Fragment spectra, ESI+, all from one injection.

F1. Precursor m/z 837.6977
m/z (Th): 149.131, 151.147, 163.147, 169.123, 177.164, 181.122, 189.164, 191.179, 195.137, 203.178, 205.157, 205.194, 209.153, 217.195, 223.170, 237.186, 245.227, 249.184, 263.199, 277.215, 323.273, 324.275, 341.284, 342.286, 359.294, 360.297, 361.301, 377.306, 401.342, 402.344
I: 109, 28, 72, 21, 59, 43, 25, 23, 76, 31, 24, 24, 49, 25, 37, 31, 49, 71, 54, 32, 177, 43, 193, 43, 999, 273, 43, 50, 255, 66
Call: Tentative composition C54H93O6+. Retention 311 s.
Peak assignments: m/z 149.131 C11H17+ | m/z 163.147 C12H19+ | m/z 177.164 C13H21+ | m/z 181.122 C11H17O2+ | m/z 195.137 C12H19O2+ | m/z 209.153 C13H21O2+ | m/z 245.227 C18H29+ | m/z 249.184 C16H25O2+ | m/z 263.199 C17H27O2+ | m/z 323.273 C24H35+ | m/z 341.284 C24H37O+ | m/z 359.294 C24H39O2+ | m/z 377.306 C24H41O3+ | m/z 401.342 C27H45O2+
Structure candidates for C27H46O3 [2M+H]+, most likely first: CC(C)OC(=O)CCC(C)C1CCC2C3CCC4CC(O)CCC4(C)C3CCC12C: 0.30 | not listed: 0.70

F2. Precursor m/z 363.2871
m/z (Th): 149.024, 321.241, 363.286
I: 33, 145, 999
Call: Tentative composition C21H40NaO3+. Retention 313 s.
Peak assignments: m/z 321.241 C18H34NaO3+ loss of C3H6 | m/z 363.286 precursor

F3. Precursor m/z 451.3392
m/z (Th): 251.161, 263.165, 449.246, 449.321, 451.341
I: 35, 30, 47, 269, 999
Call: Tentative composition C25H48NaO5+. Another ion of the same compound would help confirm this. Retention 322 s.

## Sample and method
MS platform: maXis
Run type: standard
Material: synthetic acyl ester mixture with fatty acid C22:1
Method: LC-MS/MS, maXis Q-ToF, positive mode
Project: Synthetic mixtures of acyl esters
Keywords: acyl esters, lipid
Accession: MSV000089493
